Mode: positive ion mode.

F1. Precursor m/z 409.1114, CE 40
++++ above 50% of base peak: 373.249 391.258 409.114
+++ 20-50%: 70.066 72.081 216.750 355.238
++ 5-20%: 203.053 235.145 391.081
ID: Small ions: 72.081 C4H10N+, 70.066 C4H8N+. Formula: undetermined. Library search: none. The spectrum may be mixed. RT = 5.4 min

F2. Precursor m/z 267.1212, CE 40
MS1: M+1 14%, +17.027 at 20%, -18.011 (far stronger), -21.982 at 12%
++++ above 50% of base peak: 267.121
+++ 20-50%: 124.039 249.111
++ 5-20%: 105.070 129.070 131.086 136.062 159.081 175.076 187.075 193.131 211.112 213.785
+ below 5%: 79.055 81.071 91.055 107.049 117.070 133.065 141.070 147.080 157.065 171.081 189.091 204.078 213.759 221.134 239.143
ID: Precursor loses H2O to 249.111. Small ions: 141.070 C11H9+, 131.086 C10H11+, 129.070 C10H9+, 117.070 C9H9+, 107.049 C7H7O+, 105.070 C8H9+, 91.055 C7H7+, 81.071 C6H9+, 79.055 C6H7+. Formula: undetermined. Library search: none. RT = 5.4 min

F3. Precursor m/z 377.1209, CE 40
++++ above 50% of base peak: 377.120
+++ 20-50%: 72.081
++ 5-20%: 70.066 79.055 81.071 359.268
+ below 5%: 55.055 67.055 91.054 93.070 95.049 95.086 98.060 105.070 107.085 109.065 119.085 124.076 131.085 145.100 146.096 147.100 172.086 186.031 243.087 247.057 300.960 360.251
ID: Small ions: 119.085 C9H11+, 107.085 C8H11+, 105.070 C8H9+, 95.086 C7H11+, 93.070 C7H9+, 91.054 C7H7+, 81.071 C6H9+, 79.055 C6H7+, 72.081 C4H10N+, 70.066 C4H8N+, 67.055 C5H7+, 55.055 C4H7+. Formula: undetermined. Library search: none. The spectrum may be mixed. RT = 5.4 min

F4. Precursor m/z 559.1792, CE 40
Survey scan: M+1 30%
++++ above 50% of base peak: 515.189 [C25H32NaO10+]
+++ 20-50%: 559.178 [C26H32NaO12+ (precursor)]
++ 5-20%: 159.042 [C8H8NaO2+]
+ below 5%: 214.926 516.192
ID: C26H32NaO12+; most likely C26H32O12 as [M+Na]+. No structure assigned. RT = 5.4 min

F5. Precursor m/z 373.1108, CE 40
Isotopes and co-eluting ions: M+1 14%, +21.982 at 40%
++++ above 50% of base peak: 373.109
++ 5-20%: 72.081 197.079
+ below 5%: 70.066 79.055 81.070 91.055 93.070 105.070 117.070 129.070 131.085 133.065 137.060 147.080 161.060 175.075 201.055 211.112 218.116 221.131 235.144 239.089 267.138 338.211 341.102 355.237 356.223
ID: Precursor loses C6H8O6 to 197.079. Small ions: 129.070 C10H9+, 117.070 C9H9+, 105.070 C8H9+, 93.070 C7H9+, 91.055 C7H7+, 81.070 C6H9+, 79.055 C6H7+, 72.081 C4H10N+, 70.066 C4H8N+. Formula: undetermined. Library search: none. RT = 5.4 min

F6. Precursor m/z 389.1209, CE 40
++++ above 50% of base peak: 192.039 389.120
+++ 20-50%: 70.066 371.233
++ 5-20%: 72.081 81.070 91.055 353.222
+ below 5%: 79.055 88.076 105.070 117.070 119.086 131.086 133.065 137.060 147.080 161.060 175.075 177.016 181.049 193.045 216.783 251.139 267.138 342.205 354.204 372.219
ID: Small ions: 131.086 C10H11+, 119.086 C9H11+, 117.070 C9H9+, 105.070 C8H9+, 91.055 C7H7+, 88.076 C4H10NO+, 81.070 C6H9+, 79.055 C6H7+, 72.081 C4H10N+, 70.066 C4H8N+. Formula: undetermined. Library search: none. The spectrum may be mixed. RT = 5.4 min

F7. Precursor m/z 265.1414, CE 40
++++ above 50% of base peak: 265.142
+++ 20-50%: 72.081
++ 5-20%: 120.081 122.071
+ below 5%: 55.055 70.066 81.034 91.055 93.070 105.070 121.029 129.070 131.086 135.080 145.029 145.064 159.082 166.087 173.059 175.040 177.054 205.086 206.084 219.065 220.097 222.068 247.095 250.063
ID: Small ions: 131.086 C10H11+, 129.070 C10H9+, 122.071 C6H8N3+, 120.081 C8H10N+, 93.070 C7H9+, 81.034 C5H5O+, 72.081 C4H10N+, 70.066 C4H8N+, 55.055 C4H7+. Formula: undetermined. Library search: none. The spectrum may be mixed. RT = 5.4 min

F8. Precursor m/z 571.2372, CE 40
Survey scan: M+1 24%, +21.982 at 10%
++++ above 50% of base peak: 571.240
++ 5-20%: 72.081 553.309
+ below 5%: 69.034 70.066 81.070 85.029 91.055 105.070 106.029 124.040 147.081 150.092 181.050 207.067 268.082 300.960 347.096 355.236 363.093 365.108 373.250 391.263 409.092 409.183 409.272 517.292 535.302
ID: Small ions: 150.092 C9H12NO+, 124.040 C6H6NO2+, 105.070 C8H9+, 91.055 C7H7+, 85.029 C4H5O2+, 81.070 C6H9+, 72.081 C4H10N+, 70.066 C4H8N+, 69.034 C4H5O+. Formula: undetermined. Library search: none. RT = 5.4 min

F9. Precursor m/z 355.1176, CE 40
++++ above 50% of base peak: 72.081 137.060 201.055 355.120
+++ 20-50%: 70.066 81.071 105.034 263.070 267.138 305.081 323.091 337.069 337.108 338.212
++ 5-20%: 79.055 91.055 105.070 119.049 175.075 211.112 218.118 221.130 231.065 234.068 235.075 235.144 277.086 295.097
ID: Precursor loses H2O to 337.108. Small ions: 105.070 C8H9+, 91.055 C7H7+, 81.071 C6H9+, 79.055 C6H7+, 72.081 C4H10N+, 70.066 C4H8N+. Formula: undetermined. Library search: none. The spectrum may be mixed. RT = 5.4 min

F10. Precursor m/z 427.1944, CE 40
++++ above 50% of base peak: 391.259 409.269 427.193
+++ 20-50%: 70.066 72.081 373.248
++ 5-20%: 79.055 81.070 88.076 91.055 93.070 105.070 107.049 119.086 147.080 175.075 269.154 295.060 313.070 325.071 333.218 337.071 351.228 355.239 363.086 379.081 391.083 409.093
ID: Small ions: 119.086 C9H11+, 107.049 C7H7O+, 105.070 C8H9+, 93.070 C7H9+, 91.055 C7H7+, 88.076 C4H10NO+, 81.070 C6H9+, 79.055 C6H7+, 72.081 C4H10N+, 70.066 C4H8N+. Formula: undetermined. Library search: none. The spectrum may be mixed. RT = 5.4 min

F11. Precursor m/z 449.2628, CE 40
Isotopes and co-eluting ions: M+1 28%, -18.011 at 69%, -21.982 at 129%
++++ above 50% of base peak: 449.261 [C22H38N2NaO6+ (precursor)]
++ 5-20%: 273.131 [C11H22NaO6+] 431.251 [C22H36N2NaO5+]
+ below 5%: 70.066 [C4H8N+] 72.081 [C4H10N+] 124.039 125.059 [C7H9O2+] 127.084 [C4H12N2NaO+] 153.055 [C8H9O3+] 154.063 [C9H9NNa+] 185.081 [C9H13O4+] 207.066 274.134 287.055 299.055 317.172 321.178 [C15H26N2NaO4+] 325.070 329.065 333.169 353.064 363.179 383.077 395.075 413.086 413.299 431.098 431.311
ID: C22H38N2NaO6+; most likely C22H38N2O6 as [M+Na]+. No structure assigned. This ion alone may not settle the call. RT = 5.4 min

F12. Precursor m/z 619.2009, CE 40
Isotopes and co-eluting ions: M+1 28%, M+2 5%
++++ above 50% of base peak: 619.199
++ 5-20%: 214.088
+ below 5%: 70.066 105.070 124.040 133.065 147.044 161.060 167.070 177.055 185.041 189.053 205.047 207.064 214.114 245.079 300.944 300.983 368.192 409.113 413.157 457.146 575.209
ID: Small ions: 124.040 C6H6NO2+, 105.070 C8H9+, 70.066 C4H8N+. Formula: undetermined. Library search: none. RT = 5.4 min

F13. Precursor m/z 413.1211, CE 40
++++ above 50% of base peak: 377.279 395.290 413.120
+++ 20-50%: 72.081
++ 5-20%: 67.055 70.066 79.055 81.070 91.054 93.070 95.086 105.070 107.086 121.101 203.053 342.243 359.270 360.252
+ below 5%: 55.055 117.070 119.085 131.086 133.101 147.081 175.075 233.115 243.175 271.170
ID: Small ions: 133.101 C10H13+, 131.086 C10H11+, 121.101 C9H13+, 119.085 C9H11+, 117.070 C9H9+, 107.086 C8H11+, 105.070 C8H9+, 95.086 C7H11+, 93.070 C7H9+, 91.054 C7H7+, 81.070 C6H9+, 79.055 C6H7+, 72.081 C4H10N+, 70.066 C4H8N+, 67.055 C5H7+, 55.055 C4H7+. Formula: undetermined. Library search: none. The spectrum may be mixed. RT = 5.4 min

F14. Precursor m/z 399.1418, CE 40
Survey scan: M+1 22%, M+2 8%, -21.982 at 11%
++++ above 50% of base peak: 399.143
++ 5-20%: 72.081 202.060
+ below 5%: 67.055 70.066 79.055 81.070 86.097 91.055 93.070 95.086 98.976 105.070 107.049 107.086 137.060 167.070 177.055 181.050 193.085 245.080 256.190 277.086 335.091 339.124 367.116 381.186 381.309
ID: Precursor loses CH4O to 367.116. Small ions: 107.086 C8H11+, 105.070 C8H9+, 95.086 C7H11+, 93.070 C7H9+, 91.055 C7H7+, 86.097 C5H12N+, 81.070 C6H9+, 79.055 C6H7+, 72.081 C4H10N+, 70.066 C4H8N+, 67.055 C5H7+. Formula: undetermined. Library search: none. RT = 5.4 min

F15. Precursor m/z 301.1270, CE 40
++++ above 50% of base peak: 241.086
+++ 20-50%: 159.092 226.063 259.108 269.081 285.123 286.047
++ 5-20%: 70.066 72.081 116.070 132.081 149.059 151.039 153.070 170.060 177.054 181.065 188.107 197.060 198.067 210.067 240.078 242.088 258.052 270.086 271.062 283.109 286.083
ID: Small ions: 159.092 C10H11N2+, 132.081 C9H10N+, 116.070 C5H10NO2+, 72.081 C4H10N+, 70.066 C4H8N+. Formula: undetermined. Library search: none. The spectrum may be mixed. RT = 5.4 min

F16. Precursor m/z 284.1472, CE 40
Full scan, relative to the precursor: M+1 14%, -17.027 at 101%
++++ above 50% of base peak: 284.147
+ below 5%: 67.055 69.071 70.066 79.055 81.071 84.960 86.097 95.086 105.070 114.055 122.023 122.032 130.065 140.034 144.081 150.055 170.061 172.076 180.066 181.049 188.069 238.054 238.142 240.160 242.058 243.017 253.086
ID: Precursor loses CH2O2 to 238.142. Small ions: 144.081 C10H10N+, 140.034 C6H6NO3+, 130.065 C9H8N+, 114.055 C5H8NO2+, 105.070 C8H9+, 95.086 C7H11+, 86.097 C5H12N+, 81.071 C6H9+, 79.055 C6H7+, 70.066 C4H8N+, 69.071 C5H9+, 67.055 C5H7+. Candidate ion formulas, none certain: C12H23NNaO5+ (70% of fragment height). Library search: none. RT = 5.4 min

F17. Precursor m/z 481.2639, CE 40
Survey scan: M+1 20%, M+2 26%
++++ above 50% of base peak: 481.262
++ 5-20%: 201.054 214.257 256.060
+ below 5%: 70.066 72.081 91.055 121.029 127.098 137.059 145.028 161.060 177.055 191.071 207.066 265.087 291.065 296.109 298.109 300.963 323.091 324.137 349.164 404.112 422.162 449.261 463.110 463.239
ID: Small ions: 127.098 C5H11N4+, 91.055 C7H7+, 72.081 C4H10N+, 70.066 C4H8N+. Formula: undetermined. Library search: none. RT = 5.4 min

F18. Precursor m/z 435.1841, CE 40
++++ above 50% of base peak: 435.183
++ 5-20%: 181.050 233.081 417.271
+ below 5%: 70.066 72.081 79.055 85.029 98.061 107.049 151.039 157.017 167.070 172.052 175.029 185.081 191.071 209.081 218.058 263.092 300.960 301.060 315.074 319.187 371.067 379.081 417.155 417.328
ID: Small ions: 107.049 C7H7O+, 98.061 C5H8NO+, 85.029 C4H5O2+, 79.055 C6H7+, 72.081 C4H10N+, 70.066 C4H8N+. Formula: undetermined. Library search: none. The spectrum may be mixed. RT = 5.4 min

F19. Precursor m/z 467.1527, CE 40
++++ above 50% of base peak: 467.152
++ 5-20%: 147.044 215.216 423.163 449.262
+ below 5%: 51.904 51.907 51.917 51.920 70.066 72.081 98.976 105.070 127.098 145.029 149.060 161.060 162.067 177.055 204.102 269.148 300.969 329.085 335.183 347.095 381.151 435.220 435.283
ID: Precursor loses CO2 to 423.163. Small ions: 127.098 C5H11N4+, 105.070 C8H9+, 72.081 C4H10N+, 70.066 C4H8N+. Formula: undetermined. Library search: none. The spectrum may be mixed. RT = 5.4 min

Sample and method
Organism or sample type: Triticum aestivum
Mass spectrometer: Thermo Q Exactive HF-X Orbitrap
Run details: extract: 80% methanol; strain: Zhoumai 22; method: positive polarity, C18; material: grain; cultivar: ZM22; sample source: wheat grains
Title: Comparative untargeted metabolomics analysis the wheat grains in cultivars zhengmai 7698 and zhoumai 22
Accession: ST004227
